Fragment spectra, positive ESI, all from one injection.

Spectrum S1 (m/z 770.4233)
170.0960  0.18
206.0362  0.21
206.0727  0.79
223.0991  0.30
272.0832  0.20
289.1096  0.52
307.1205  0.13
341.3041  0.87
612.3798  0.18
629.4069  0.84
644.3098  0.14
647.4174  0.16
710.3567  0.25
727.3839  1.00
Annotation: Losses from the precursor: C2H8NO4P to 629.4069. By mass alone: 170.0960 C12H12N+. Formula: undetermined. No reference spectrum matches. Retention 29.8 min.

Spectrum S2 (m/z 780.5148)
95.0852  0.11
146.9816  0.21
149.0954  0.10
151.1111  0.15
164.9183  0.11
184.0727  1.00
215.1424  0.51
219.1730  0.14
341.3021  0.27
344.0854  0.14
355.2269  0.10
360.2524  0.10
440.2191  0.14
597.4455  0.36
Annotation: Tentative composition C43H75NO9P+. Confidence 0.54. Retention 32.1 min.
Fragment ions: 95.0852 C7H11+; 149.0954 C10H13O+; 151.1111 C10H15O+; 184.0727 C5H15NO4P+; 215.1424 C15H19O+; 219.1730 C15H23O+; 355.2269 C23H31O3+; 360.2524 C22H34NO3+; 440.2191 C22H35NO6P+; 597.4455 C31H66O8P+ (C12H9NO lost)

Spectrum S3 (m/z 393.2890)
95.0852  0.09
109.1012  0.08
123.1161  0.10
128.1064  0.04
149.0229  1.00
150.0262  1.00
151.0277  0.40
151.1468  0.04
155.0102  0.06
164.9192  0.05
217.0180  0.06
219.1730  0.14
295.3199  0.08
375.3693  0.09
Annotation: By mass alone: 123.1161 C9H15+, 109.1012 C8H13+, 95.0852 C7H11+. Formula: undetermined. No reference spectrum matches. Retention 31.6 min.

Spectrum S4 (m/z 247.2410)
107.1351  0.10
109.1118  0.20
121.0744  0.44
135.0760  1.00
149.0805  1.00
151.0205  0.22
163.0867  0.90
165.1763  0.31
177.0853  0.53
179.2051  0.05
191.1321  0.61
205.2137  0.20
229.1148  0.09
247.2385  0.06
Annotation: The ion is C18H31+. A better scan would help confirm this. Much of the strong signal is not assigned to this ion. Retention 32.8 min.

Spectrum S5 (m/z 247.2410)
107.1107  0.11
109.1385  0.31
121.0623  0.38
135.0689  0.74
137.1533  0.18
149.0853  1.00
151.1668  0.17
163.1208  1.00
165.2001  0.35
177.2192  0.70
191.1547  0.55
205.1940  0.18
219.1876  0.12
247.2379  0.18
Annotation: The ion is C18H31+. A better scan would help confirm this. Much of the strong signal is not assigned to this ion. Retention 31.8 min.

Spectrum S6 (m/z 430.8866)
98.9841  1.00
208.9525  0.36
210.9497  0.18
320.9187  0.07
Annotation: Likely inorganic or metal-containing ion. Confidence 0.80. Retention 30.3 min.

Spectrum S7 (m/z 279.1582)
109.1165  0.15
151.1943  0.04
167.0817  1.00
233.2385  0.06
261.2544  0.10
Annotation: The ion is C16H23O4+. A better scan would help confirm this. Much of the strong signal is not assigned to this ion. Retention 31.7 min.

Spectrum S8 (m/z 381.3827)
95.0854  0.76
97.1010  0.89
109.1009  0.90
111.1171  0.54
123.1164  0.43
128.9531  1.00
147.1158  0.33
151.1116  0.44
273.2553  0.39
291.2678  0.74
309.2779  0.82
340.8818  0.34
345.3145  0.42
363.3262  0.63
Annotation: By mass alone: 151.1116 C10H15O+, 147.1158 C11H15+, 123.1164 C9H15+, 111.1171 C8H15+, 109.1009 C8H13+, 97.1010 C7H13+, 95.0854 C7H11+. Formula: undetermined. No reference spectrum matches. Retention 31.2 min.

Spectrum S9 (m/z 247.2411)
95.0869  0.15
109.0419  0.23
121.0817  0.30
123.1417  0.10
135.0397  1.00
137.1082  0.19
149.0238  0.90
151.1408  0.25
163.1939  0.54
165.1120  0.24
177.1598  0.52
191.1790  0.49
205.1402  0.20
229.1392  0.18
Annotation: The ion is C18H31+. A better scan would help confirm this. Much of the strong signal is not assigned to this ion. Retention 30.5 min.

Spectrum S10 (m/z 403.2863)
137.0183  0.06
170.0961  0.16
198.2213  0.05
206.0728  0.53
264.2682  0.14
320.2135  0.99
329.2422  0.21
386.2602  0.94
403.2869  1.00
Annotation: Losses from the precursor: NH3 to 386.2602. By mass alone: 170.0961 C12H12N+. Formula candidates: C25H40ClN2+ (score 0.27, explains 87%). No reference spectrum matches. Retention 30.5 min.

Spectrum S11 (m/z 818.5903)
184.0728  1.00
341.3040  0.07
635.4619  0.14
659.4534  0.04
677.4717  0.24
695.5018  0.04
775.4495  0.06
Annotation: Tentatively the lipid PS 38:1 (C44H84NO10P, [M+H]+). This spectrum alone may not be enough to confirm it. Confidence 0.51. Retention 32.1 min.
Fragment ions: 184.0728 C5H15NO4P+; 341.3040 C21H41O3+; 635.4619 C34H68O8P+ (C10H17NO2 lost); 677.4717 C36H70O9P+ (C8H15NO lost)

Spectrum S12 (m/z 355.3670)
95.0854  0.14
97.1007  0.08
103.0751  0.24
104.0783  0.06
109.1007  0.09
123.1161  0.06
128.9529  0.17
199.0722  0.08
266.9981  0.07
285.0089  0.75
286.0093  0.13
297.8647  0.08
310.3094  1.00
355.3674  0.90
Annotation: Likely siloxane background ion. Confidence 0.95. Retention 30.8 min.

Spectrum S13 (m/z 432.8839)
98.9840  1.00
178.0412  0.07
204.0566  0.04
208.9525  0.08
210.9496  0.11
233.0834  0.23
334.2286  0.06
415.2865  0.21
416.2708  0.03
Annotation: Likely inorganic or metal-containing ion. A better scan would help confirm this. Confidence 0.78. Retention 30.8 min.

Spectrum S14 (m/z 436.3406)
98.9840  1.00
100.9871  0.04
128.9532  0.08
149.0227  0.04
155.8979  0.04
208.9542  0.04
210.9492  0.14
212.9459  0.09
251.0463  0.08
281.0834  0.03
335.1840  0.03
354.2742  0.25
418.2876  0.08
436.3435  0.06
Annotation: Tentative composition C26H46NO4+. A better scan would help confirm this. Much of the strong signal is not assigned to this ion. Retention 29.9 min.

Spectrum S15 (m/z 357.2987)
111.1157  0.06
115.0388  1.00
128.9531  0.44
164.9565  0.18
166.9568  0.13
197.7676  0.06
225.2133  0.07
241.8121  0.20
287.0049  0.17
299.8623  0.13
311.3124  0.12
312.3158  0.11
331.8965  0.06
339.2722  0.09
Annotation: Ion C21H41O4+, likely [M+H]+ of C21H40O4; structure open. Retention 30.8 min.

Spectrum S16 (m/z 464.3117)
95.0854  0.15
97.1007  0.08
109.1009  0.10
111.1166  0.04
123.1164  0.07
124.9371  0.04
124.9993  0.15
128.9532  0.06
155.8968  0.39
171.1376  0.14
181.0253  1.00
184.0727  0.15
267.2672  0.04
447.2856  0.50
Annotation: Tentative composition C23H47NO6P+. Confidence 0.68. Retention 29.9 min.
Fragment ions: 95.0854 C7H11+; 97.1007 C7H13+; 109.1009 C8H13+; 111.1166 C8H15+; 123.1164 C9H15+; 124.9993 C2H6O4P+; 171.1376 C10H19O2+; 181.0253 C5H10O5P+; 184.0727 C5H15NO4P+; 267.2672 C18H35O+ (C5H12NO5P lost); 447.2856 C23H44O6P+ (NH3 lost)

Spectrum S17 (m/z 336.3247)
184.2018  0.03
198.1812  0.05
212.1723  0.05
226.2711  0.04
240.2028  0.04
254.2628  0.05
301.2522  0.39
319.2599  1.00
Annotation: The ion is C22H42NO+. A better scan would help confirm this. Much of the strong signal is not assigned to this ion. Retention 31.2 min.

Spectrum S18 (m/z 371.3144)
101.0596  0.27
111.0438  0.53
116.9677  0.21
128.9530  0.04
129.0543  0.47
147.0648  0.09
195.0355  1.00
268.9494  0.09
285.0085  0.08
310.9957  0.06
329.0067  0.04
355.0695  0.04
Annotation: The ion is C22H43O4+. Confidence 0.98. Retention 33.0 min.
Fragment ions: 101.0596 C5H9O2+; 111.0438 C6H7O2+; 129.0543 C6H9O3+; 147.0648 C6H11O4+

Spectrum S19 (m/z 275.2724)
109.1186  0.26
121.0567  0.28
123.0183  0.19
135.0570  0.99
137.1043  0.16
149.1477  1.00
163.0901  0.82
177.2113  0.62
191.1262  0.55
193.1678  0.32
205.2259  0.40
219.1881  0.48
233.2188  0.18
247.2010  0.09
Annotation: The ion is C20H35+. A better scan would help confirm this. Much of the strong signal is not assigned to this ion. Retention 29.7 min.

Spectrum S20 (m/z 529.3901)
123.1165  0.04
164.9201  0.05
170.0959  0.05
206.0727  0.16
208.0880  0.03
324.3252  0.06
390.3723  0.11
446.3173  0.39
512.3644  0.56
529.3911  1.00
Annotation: Losses from the precursor: NH3 to 512.3644. By mass alone: 170.0959 C12H12N+, 123.1165 C9H15+. Formula candidates: C33H54ClN2O+ (score 0.38, explains 92%). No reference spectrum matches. Retention 32.2 min.

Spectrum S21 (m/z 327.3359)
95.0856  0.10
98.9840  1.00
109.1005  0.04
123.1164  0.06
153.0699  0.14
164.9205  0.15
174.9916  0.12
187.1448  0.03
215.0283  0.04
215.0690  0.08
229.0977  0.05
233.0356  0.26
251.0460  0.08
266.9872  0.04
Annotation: By mass alone: 123.1164 C9H15+, 95.0856 C7H11+. Formula: undetermined. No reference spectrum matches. Retention 32.3 min.

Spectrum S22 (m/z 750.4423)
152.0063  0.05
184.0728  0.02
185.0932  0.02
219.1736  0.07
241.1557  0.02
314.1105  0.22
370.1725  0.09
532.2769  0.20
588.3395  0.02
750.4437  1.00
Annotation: Ion C44H61N3NaO6+, likely [M+Na]+ of C44H61N3O6; structure open. Confidence 0.86. Retention 31.1 min.
Fragment ions: 152.0063 C3H3N3NaO3+; 184.0728 C10H11NNaO+; 185.0932 C11H14NaO+; 219.1736 C15H23O+; 241.1557 C15H22NaO+; 314.1105 C14H17N3NaO4+; 370.1725 C18H25N3NaO4+; 750.4437 C44H61N3NaO6+ precursor
Structure candidates for C44H61N3O6 [M+Na]+, most likely first: CC(C)(C)c1cc(Cn2c(=O)n(Cc3cc(C(C)(C)C)c(O)c(C(C)(C)C)c3)c(=O)n(Cc3cc(C(C)(C)C)c(O)c(C(C)(C)C)c3)c2=O)ccc1O: 0.24; CCCCc1cc(O)ccc1Cn1c(=O)n(Cc2cc(CCCC)c(O)c(CCCC)c2)c(=O)n(Cc2cc(CCCC)c(O)c(CCCC)c2)c1=O: 0.03; not listed: 0.73

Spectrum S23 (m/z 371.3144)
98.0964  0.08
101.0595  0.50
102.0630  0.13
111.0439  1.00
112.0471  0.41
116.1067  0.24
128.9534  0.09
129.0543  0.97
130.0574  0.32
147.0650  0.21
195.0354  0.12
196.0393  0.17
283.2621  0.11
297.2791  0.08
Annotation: Tentatively Di(2-ethylhexyl) adipate, CCCCC(CC)COC(=O)CCCCC(=O)OCC(CC)CCCC (C22H42O4, [M+H]+). Class: Fatty Acyls. Confidence 0.70. Retention 32.6 min.
Fragment ions: 101.0595 C5H9O2+; 111.0439 C6H7O2+; 129.0543 C6H9O3+; 147.0650 C6H11O4+; 283.2621 C18H35O2+ (C4H8O2 lost); 297.2791 C19H37O2+ (C3H6O2 lost)
Structure candidates for C22H42O4 [M+H]+, most likely first: Di(2-ethylhexyl) adipate, CCCCC(CC)COC(=O)CCCCC(=O)OCC(CC)CCCC: 0.70; Dioctyl adipate, CCCCCCCCOC(=O)CCCCC(=O)OCCCCCCCC: 0.08; not listed: 0.22

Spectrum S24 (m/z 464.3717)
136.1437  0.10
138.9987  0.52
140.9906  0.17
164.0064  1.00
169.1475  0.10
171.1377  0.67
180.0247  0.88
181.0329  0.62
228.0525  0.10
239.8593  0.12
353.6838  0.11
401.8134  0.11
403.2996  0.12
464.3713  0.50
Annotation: Tentative composition C28H50NO4+. A better scan would help confirm this. Much of the strong signal is not assigned to this ion. Retention 31.6 min.

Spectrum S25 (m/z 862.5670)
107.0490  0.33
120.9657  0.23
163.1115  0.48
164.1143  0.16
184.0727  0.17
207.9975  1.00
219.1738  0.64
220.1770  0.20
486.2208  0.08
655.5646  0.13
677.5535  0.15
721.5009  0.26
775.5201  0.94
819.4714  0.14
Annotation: By mass alone: 163.1115 C11H15O+, 107.0490 C7H7O+. Formula: undetermined. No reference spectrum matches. Retention 33.1 min.

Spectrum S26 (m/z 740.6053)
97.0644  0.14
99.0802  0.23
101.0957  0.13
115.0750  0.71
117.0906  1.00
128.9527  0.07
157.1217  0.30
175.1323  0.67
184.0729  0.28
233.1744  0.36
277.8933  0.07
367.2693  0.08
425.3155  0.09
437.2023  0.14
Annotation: By mass alone: 99.0802 C6H11O+. Formula: undetermined. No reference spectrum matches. Retention 30.4 min.

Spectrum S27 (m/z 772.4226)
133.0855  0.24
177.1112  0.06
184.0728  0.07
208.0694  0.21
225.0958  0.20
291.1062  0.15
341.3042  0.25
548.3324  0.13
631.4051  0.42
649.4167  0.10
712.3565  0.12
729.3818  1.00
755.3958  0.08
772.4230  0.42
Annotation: Losses from the precursor: C2H8NO4P to 631.4051. Formula: undetermined. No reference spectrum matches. Retention 31.3 min.

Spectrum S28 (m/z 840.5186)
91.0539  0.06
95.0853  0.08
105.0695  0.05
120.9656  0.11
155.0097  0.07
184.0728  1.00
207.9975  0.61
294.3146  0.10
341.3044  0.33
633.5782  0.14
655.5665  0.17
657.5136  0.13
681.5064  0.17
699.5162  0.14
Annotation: By mass alone: 105.0695 C8H9+, 95.0853 C7H11+, 91.0539 C7H7+. Formula: undetermined. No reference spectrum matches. Retention 32.1 min.

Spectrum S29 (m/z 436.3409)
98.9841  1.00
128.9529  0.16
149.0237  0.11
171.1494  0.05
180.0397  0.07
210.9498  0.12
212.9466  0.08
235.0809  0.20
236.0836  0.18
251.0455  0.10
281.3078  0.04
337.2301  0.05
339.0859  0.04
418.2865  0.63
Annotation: Tentative composition C26H46NO4+. A better scan would help confirm this. Much of the strong signal is not assigned to this ion. Retention 30.9 min.

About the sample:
Source: Mus musculus
Acquired on: LTQ Orbitrap Velos
Strain: C57BL/6J
Extract: MPLEx chloroform/methanol, lipid phase
Material: brain cortex
Treatment: mock (PBS)
Method: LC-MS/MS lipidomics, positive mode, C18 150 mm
Time: 4 days
Dataset: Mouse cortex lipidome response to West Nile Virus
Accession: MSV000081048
